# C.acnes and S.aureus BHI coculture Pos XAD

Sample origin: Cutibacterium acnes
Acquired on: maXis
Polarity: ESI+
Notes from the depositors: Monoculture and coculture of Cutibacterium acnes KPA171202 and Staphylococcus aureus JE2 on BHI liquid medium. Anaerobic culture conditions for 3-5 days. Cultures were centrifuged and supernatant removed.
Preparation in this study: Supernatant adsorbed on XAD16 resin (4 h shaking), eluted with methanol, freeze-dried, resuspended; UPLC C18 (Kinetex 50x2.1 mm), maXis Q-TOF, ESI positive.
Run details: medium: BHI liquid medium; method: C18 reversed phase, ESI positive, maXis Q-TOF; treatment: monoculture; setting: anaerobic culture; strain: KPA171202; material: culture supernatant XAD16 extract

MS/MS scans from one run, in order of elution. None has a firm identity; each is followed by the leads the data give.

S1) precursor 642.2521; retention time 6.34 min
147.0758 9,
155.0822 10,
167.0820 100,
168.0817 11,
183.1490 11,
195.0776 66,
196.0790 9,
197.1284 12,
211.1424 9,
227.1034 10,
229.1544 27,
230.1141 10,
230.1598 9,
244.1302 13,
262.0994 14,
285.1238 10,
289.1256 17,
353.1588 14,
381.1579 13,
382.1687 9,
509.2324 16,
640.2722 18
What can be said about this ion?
Small ions: 147.0758 C5H11N2O3+.

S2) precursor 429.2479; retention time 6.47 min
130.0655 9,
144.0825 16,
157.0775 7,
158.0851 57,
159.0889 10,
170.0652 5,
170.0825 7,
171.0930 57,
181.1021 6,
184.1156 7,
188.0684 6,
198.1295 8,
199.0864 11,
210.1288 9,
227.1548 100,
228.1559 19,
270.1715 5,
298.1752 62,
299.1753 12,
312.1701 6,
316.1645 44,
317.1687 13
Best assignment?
Likely formula C23H32N4O4 ([M+H]+, ion C23H33N4O4+).
Peak assignments: 130.0655 C9H8N+; 199.0864 C12H11N2O+; 227.1548 C15H19N2+; 298.1752 C14H24N3O4+; 299.1753 C18H23N2O2+; 312.1701 C18H22N3O2+; 316.1645 C17H22N3O3+

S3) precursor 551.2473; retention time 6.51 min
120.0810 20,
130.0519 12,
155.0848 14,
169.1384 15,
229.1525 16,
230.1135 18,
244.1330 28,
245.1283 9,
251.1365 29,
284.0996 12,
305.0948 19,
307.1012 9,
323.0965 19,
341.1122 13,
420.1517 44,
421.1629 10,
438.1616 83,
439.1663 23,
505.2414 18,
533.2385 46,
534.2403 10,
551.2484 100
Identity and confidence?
Neutral losses: H2O to 533.2385, CH2O2 to 505.2414. Small ions: 155.0848 C12H11+, 120.0810 C8H10N+. Often a marker: 120.0810 (phenylalanine immonium); isomers are possible.

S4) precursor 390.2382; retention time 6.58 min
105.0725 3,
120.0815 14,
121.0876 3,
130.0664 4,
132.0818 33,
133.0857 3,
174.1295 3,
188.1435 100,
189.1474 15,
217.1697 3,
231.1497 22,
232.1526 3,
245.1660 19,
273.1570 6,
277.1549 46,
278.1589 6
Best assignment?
Ion formula probably C21H32N3O4+.
Peak assignments: 188.1435 C13H18N+; 231.1497 C14H19N2O+; 277.1549 C15H21N2O3+

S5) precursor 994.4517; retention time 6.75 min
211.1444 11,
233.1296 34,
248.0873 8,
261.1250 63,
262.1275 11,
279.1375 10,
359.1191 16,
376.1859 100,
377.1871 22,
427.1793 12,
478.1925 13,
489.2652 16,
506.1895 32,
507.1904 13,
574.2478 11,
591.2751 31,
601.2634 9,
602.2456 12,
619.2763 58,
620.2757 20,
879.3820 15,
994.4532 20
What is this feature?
Ion formula probably C47H64N9O15+.
Peak assignments: 211.1444 C11H19N2O2+; 279.1375 C19H19O2+; 879.3820 C42H55N8O13+; 994.4532 C47H64N9O15+ precursor

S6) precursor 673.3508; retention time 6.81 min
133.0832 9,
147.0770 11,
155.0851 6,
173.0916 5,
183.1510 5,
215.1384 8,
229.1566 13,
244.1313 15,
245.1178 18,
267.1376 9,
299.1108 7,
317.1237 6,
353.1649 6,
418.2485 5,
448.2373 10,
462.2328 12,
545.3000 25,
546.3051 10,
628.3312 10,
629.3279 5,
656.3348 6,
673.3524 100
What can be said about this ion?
Likely formula C31H50N6O9 ([M+Na]+, ion C31H50N6NaO9+). A better scan would help confirm this.
Peak assignments: 147.0770 C8H12NaO+; 155.0851 C12H11+; 173.0916 C7H13N2O3+; 215.1384 C10H19N2O3+; 245.1178 C15H17O3+; 267.1376 C18H19O2+; 628.3312 C30H47N5NaO8+ loss of CH3NO; 673.3524 C31H50N6NaO9+ precursor

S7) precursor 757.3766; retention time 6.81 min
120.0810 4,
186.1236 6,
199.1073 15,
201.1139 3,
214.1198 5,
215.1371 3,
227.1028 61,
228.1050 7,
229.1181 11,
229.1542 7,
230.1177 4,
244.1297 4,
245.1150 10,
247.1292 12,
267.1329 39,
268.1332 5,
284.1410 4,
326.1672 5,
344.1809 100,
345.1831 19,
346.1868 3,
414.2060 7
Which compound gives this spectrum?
Ion formula probably C37H53N6O11+.
Peak assignments: 120.0810 C8H10N+; 186.1236 C8H16N3O2+; 199.1073 C9H15N2O3+; 229.1542 C11H21N2O3+; 230.1177 C14H16NO2+; 268.1332 C17H18NO2+; 344.1809 C15H26N3O6+

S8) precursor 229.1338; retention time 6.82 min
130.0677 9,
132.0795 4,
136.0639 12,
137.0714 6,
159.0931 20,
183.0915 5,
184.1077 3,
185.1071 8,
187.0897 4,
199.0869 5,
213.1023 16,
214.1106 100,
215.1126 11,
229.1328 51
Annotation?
Likely formula C14H16N2O ([M+H]+, ion C14H17N2O+). A better scan would help confirm this.
Peak assignments: 137.0714 C7H9N2O+ loss of C7H8; 183.0915 C12H11N2+ loss of C2H6O; 185.1071 C12H13N2+ loss of C2H4O; 199.0869 C12H11N2O+ loss of C2H6; 213.1023 C13H13N2O+ loss of CH4; 214.1106 C13H14N2O+•; 229.1328 C14H17N2O+ precursor
Possible structures for C14H16N2O [M+H]+ (probability): Aureusimine B, CC(C)c1ncc(Cc2ccccc2)[nH]c1=O 28%; none of these 72%

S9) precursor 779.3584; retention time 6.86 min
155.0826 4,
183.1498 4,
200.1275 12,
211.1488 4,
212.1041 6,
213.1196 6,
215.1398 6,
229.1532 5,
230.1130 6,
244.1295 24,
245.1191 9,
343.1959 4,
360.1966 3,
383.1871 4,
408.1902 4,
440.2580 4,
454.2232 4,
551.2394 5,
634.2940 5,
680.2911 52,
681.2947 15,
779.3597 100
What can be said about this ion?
Ion formula probably C37H52N6NaO11+. Another ion of the same compound would help confirm this.
Peak assignments: 200.1275 C10H18NO3+; 212.1041 C12H15NNaO+; 215.1398 C13H20NaO+; 229.1532 C11H21N2O3+; 779.3597 C37H52N6NaO11+ precursor

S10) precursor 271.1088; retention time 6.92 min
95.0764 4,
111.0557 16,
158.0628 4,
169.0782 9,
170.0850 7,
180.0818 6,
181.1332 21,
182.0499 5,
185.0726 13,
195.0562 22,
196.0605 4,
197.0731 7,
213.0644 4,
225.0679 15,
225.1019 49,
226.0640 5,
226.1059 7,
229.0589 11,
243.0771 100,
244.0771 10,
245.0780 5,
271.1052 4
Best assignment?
Likely formula C15H14N2O3 ([M+H]+, ion C15H15N2O3+). A better scan would help confirm this.
Peak assignments: 111.0557 C5H7N2O+; 213.0644 C12H9N2O2+ loss of C3H6O; 225.1019 C14H13N2O+ loss of CH2O2; 229.0589 C12H9N2O3+ loss of C3H6; 243.0771 C13H11N2O3+ loss of C2H4; 271.1052 C15H15N2O3+ precursor
Possible structures for C15H14N2O3 [M+H]+ (probability): Cuscutamine, O=C(O)C1Cc2c([nH]c3ccccc23)C2CCC(=O)N12 11%; none of these 89%

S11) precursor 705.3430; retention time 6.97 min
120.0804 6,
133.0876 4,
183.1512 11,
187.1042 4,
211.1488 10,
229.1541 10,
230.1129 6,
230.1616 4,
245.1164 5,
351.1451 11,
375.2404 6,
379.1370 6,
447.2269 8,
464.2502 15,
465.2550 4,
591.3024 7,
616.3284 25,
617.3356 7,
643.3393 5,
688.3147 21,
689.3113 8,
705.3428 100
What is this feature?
Neutral losses: NH3 to 688.3147. Small ions: 120.0804 C8H10N+. Often a marker: 120.0804 (phenylalanine immonium); isomers are possible. Ranked ion formulas (unconfirmed): C32H53N2O15+, score 0.31.

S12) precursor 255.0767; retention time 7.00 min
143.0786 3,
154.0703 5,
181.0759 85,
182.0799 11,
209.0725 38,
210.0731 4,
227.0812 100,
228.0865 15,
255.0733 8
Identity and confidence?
Neutral losses: CO to 227.0812, C2H2O3 to 181.0759. Ranked ion formulas (unconfirmed): C12H16O4P+, score 0.25.

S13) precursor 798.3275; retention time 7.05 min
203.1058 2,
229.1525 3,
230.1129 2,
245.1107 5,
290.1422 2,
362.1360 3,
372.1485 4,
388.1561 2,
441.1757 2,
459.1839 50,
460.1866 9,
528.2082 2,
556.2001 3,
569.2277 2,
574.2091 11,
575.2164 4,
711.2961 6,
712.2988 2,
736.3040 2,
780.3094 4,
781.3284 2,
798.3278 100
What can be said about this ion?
Likely formula C35H49N7O13 ([M+Na]+, ion C35H49N7NaO13+). Another ion of the same compound would help confirm this.

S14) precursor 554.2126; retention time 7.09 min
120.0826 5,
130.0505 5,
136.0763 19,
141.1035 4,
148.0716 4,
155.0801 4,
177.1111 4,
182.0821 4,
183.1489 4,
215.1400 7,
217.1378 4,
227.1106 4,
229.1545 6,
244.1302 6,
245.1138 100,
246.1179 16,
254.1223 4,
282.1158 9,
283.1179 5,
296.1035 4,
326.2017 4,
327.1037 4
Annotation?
Ion formula probably C29H36N3O4S2+.
Peak assignments: 130.0505 C5H8NO3+; 136.0763 C8H10NO+; 155.0801 C7H11N2O2+; 227.1106 C12H19O2S+; 229.1545 C11H21N2O3+; 245.1138 C11H21N2S2+; 282.1158 C14H20NO3S+; 283.1179 C15H23OS2+
Possible structures for C29H35N3O4S2 [M+H]+ (probability): CC(C)(C)OC(=O)CC1CCC(c2ccc(C(=O)Nc3nnc(CS(=O)Cc4ccccc4)s3)cc2)CC1 20%; CS(=O)C(c1ccccc1)c1nnc(NC(=O)c2ccc(C3CCC(CC(=O)OC(C)(C)C)CC3)cc2)s1 5%; none of these 75%

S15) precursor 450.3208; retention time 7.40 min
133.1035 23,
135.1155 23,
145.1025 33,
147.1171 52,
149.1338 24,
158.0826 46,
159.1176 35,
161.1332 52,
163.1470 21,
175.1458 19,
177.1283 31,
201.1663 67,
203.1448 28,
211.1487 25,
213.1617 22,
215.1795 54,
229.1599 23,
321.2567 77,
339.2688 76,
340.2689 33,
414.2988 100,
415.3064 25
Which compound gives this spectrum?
Ion formula C26H44NO5+; adduct and structure open. A better scan would help confirm this.

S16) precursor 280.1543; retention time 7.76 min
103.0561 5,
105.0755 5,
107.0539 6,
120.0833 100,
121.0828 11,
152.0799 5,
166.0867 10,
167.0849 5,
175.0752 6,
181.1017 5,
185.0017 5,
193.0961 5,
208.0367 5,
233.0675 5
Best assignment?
Ion formula probably C15H22NO4+. A better scan would help confirm this. Much of the strong signal is not assigned to this ion.

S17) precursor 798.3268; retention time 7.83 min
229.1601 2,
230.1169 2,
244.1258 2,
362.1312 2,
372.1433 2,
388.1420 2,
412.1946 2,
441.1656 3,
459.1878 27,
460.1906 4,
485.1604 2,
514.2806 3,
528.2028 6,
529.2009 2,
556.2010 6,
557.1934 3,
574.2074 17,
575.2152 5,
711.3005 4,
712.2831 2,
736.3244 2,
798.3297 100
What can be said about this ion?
Likely formula C35H49N7O13 ([M+Na]+, ion C35H49N7NaO13+). Another ion of the same compound would help confirm this.
Peak assignments: 230.1169 C14H16NO2+; 712.2831 C34H42N5O12+ loss of CH7N2NaO; 736.3244 C34H47N7NaO10+ loss of CH2O3; 798.3297 C35H49N7NaO13+ precursor

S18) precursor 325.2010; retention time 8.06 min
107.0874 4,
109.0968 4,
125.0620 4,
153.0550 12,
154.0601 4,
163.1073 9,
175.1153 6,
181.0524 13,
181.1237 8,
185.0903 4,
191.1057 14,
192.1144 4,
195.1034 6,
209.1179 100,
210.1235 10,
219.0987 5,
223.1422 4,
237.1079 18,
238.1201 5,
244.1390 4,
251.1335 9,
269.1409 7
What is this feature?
Ion formula C18H29O5+; adduct and structure open. A better scan would help confirm this.

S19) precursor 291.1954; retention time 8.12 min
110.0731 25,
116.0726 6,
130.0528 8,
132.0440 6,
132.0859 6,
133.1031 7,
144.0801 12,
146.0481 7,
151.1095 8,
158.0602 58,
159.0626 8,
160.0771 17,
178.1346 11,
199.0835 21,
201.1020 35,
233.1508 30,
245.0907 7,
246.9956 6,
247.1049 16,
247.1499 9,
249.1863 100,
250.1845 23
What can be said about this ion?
Ion formula C18H27O3+; adduct and structure open. A better scan would help confirm this. Much of the strong signal is not assigned to this ion.

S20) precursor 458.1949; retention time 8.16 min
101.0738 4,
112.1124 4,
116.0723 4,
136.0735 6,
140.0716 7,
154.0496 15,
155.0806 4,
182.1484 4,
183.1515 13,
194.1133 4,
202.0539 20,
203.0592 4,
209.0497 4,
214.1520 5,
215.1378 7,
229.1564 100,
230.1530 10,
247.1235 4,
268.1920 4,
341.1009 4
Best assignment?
Ion formula probably C20H32N3O7S+.
Peak assignments: 112.1124 C7H14N+; 154.0496 C7H8NO3+; 215.1378 C10H19N2O3+; 229.1564 C14H19N3+•; 230.1530 C15H20NO+

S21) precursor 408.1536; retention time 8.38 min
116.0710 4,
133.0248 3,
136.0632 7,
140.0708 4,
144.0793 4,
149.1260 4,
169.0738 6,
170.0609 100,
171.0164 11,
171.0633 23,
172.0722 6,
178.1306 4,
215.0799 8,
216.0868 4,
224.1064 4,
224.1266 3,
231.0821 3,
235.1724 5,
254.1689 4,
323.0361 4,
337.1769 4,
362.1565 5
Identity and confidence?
Likely formula C22H21N3O5 ([M+H]+, ion C22H22N3O5+).

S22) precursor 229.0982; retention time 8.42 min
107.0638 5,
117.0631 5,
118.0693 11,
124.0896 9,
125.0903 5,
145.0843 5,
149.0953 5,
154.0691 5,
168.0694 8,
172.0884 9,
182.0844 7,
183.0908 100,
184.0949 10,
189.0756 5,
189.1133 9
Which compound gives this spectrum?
[M+H]+ of C13H12N2O2; best candidate, uncertain: CC1=NC(C(=O)O)Cc2c1[nH]c1ccccc21. A better scan would help confirm this.
Peak assignments: 183.0908 C12H11N2+ loss of CH2O2
Possible structures for C13H12N2O2 [M+H]+ (probability): CC1=NC(C(=O)O)Cc2c1[nH]c1ccccc21 65%; none of these 35%
